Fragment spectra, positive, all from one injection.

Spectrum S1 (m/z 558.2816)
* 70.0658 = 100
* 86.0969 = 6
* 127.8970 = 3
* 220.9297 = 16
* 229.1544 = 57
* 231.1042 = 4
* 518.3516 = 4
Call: Low-mass fragments fit 86.0969 C5H12N+, 70.0658 C4H8N+. Retention time: 277 s.

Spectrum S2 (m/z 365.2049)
* 206.1154 = 6 = C10H17NNaO2+
* 209.9841 = 5
* 220.9881 = 20
* 221.0145 = 11
* 252.1208 = 59 = C11H19NNaO4+
* 303.3106 = 6
* 365.2046 = 100 = C17H30N2NaO5+ precursor
Call: Tentative composition C17H30N2NaO5+. Class: Carboxylic acids and derivatives. Retention time: 278 s.

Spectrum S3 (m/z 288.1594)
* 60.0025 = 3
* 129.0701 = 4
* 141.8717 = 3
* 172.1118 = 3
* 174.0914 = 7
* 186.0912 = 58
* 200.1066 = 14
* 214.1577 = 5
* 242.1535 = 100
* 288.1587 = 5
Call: Likely formula C17H21NO3 ([M+H]+, ion C17H22NO3+). Retention time: 279 s.

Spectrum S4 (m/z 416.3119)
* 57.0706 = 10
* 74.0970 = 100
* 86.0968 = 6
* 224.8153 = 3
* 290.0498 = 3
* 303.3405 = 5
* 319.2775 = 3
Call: Candidate ion formulas, none certain: C21H42N3O5+ 0.72. The first would be C21H41N3O5 as [M+H]+. If C21H42N3O5+: assigned ions: 86.0968 C5H12N+, 74.0970 C4H12N+, 57.0706 C4H9+. Retention time: 280 s.

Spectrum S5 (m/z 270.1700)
* 69.0704 = 16 = C5H9+
* 83.0860 = 4
* 85.8724 = 3
* 98.0449 = 4
* 98.9936 = 3
* 111.0801 = 5 = C7H11O+
* 156.1018 = 100 = C8H14NO2+
* 186.1118 = 6
* 211.0986 = 7
* 212.1879 = 4
* 224.1635 = 35
Call: Tentative composition C14H24NO4+. Another ion of the same compound would help confirm this. Retention time: 286 s.

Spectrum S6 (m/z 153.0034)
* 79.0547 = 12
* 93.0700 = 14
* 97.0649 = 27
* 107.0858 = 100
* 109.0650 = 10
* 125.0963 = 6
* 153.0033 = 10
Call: No confident match or formula. Retention time: 294 s.

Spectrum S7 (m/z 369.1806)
* 67.0548 = 3
* 69.0704 = 8 = C5H9+
* 80.0501 = 6 = C5H6N+
* 82.0657 = 6 = C5H8N+
* 94.0657 = 3
* 95.0496 = 6 = C6H7O+
* 105.0701 = 10 = C8H9+
* 106.0654 = 9 = C7H8N+
* 108.0446 = 12 = C6H6NO+
* 120.0810 = 4 = C8H10N+
* 131.0858 = 3
* 132.0808 = 4 = C9H10N+
* 134.0601 = 17 = C8H8NO+
* 146.0963 = 2
* 148.1120 = 71 = C10H14N+
* 158.0964 = 3
* 164.1071 = 4 = C10H14NO+
* 176.1069 = 100 = C11H14NO+
* 188.1432 = 29 = C13H18N+
* 204.1020 = 21 = C12H14NO2+
* 204.1247 = 2
* 234.1489 = 3
* 239.1177 = 5 = C15H15N2O+
* 285.1233 = 2
* 295.1802 = 19
* 323.1750 = 61
* 369.1823 = 3 = C21H25N2O4+ precursor
Call: Likely formula C21H24N2O4 ([M+H]+, ion C21H25N2O4+). Class: Carboxylic acids and derivatives. Retention time: 295 s.

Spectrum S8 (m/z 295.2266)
* 55.0549 = 19 = C4H7+
* 67.0548 = 46 = C5H7+
* 69.0703 = 19 = C5H9+
* 71.0860 = 34 = C5H11+
* 79.0545 = 16 = C6H7+
* 80.0498 = 18
* 81.0705 = 38 = C6H9+
* 83.0496 = 12 = C5H7O+
* 83.0857 = 17 = C6H11+
* 91.0544 = 11 = C7H7+
* 93.0704 = 23 = C7H9+
* 95.0859 = 29 = C7H11+
* 97.1016 = 21 = C7H13+
* 99.0807 = 20 = C6H11O+
* 105.0698 = 17 = C8H9+
* 107.0857 = 29 = C8H11+
* 109.1015 = 21 = C8H13+
* 119.0854 = 12 = C9H11+
* 121.1014 = 20 = C9H13+
* 123.1169 = 18 = C9H15+
* 125.0963 = 20 = C8H13O+
* 133.1010 = 10 = C10H13+
* 135.1169 = 18 = C10H15+
* 136.1120 = 30
* 147.1168 = 14 = C11H15+
* 151.1115 = 17 = C10H15O+
* 154.0051 = 10
* 161.1322 = 13 = C12H17+
* 179.1432 = 25 = C12H19O+
* 219.0747 = 33
* 231.2103 = 15
* 241.1940 = 13
* 249.2212 = 34 = C17H29O+ loss of CH2O2
* 259.2047 = 16
* 277.2159 = 100
* 295.2262 = 15 = C18H31O3+ precursor
Call: Composition C18H31O3+; not identified further. Retention time: 296 s.

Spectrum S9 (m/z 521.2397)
* 73.9710 = 4
* 117.0856 = 6
* 162.1419 = 6
* 224.2757 = 15
* 263.0819 = 60 = C16H11N2O2+
* 281.0924 = 47 = C16H13N2O3+
* 303.3240 = 6
* 309.0866 = 100
* 362.1498 = 80 = C21H20N3O3+
* 376.1656 = 9 = C22H22N3O3+
* 495.0621 = 5
Call: Likely formula C28H32N4O6 ([M+H]+, ion C28H33N4O6+). Class: Carboxylic acids and derivatives. Retention time: 297 s.

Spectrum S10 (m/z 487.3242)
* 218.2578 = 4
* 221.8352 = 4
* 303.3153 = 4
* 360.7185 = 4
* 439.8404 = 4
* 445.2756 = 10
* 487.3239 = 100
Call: Tentative composition C24H48NaO8+. This scan alone may not settle the call. Retention time: 300 s.

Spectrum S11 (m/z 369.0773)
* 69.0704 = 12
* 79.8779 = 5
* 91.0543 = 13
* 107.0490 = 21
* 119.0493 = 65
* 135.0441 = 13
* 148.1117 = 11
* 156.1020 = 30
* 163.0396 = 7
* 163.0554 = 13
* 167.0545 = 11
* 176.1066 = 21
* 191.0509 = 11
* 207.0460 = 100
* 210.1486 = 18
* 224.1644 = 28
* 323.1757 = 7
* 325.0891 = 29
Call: Neutral losses: CO2 to 325.0891. Low-mass fragments fit 156.1020 C8H14NO2+, 107.0490 C7H7O+, 91.0543 C7H7+, 69.0704 C5H9+. Retention time: 300 s.

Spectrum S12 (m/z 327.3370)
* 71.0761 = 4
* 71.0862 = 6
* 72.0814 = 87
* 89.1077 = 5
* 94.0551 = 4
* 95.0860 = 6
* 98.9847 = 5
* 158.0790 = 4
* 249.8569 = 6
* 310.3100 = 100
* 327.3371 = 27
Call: [M+H]+ of C20H42N2O; probably palmitoylputrescine, CCCCCCCCCCCCCCCC(=O)NCCCCN or a near isomer. Retention time: 302 s.

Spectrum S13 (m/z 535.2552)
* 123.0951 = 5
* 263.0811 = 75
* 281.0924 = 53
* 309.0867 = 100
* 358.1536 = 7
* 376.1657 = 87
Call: Tentative composition C29H35N4O6+. Retention time: 310 s.

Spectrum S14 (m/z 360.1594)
* 105.0702 = 100 = C8H9+
* 182.0970 = 7 = C13H12N+
* 185.0711 = 2
* 210.0915 = 39 = C14H12NO+
* 213.0677 = 2
* 228.1037 = 3
* 238.0861 = 3
* 286.1580 = 3
* 296.1635 = 2
* 314.1278 = 4
* 332.1642 = 17
* 343.1706 = 2
Call: Likely formula C23H21NO3 ([M+H]+, ion C23H22NO3+). Retention time: 318 s.

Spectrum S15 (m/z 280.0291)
* 138.9946 = 100 = C7H4ClO+
* 168.0219 = 3
* 218.1975 = 12
* 218.2243 = 5
* 280.0297 = 31 = C14H12Cl2NO+ precursor
Call: Tentative composition C14H12Cl2NO+. Retention time: 327 s.

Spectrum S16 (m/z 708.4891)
* 57.0706 = 66 = C4H9+ (*C(C)(C)C)
* 73.0653 = 4 = C4H9O+
* 87.0446 = 21 = C4H7O2+
* 89.0602 = 100 = C4H9O2+ (*CCOCCO)
* 107.0707 = 4 = C4H11O3+ (*OCCOCCO)
* 121.0653 = 18 = C8H9O+
* 133.0861 = 47 = C6H13O3+ (*CCOCCOCCO)
* 135.0808 = 4
* 147.0805 = 11 = C10H11O+
* 149.0961 = 4
* 165.0915 = 9 = C10H13O2+
* 175.0972 = 3
* 177.1124 = 12 = C8H17O4+ (*CCOCCOCCOCCO)
* 233.1897 = 22 = C16H25O+ (*CCOc1ccc(C(C)(C)CC(C)(C)C)cc1)
* 277.2155 = 24
* 303.3373 = 6
* 338.7640 = 3
* 485.1819 = 3
* 679.6422 = 3
* 701.5834 = 3
Call: Likely Octoxynol-11, CC(C)(C)CC(C)(C)c1ccc(OCCOCCOCCOCCOCCOCCOCCOCCOCCOCCOCCO)cc1 (C36H66O12, [M+NH4]+). Class: Benzene and substituted derivatives. Retention time: 339 s.
Chance of each structure for C36H66O12 [M+NH4]+: Octoxynol-11, CC(C)(C)CC(C)(C)c1ccc(OCCOCCOCCOCCOCCOCCOCCOCCOCCOCCOCCO)cc1 (75%) | CCCCCCCCc1ccc(OCCOCCOCCOCCOCCOCCOCCOCCOCCOCCOCCO)cc1 (3%) | not listed (22%)

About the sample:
The study covers: Botrytis cinerea, Bacillus subtilis
Mass spectrometer: Q Exactive HF
Preparation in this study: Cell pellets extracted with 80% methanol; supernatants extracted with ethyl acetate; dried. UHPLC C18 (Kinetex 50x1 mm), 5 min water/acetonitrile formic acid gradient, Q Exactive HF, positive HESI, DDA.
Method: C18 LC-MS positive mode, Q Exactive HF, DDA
Dataset: Botrytis-Bacillus - Interaction
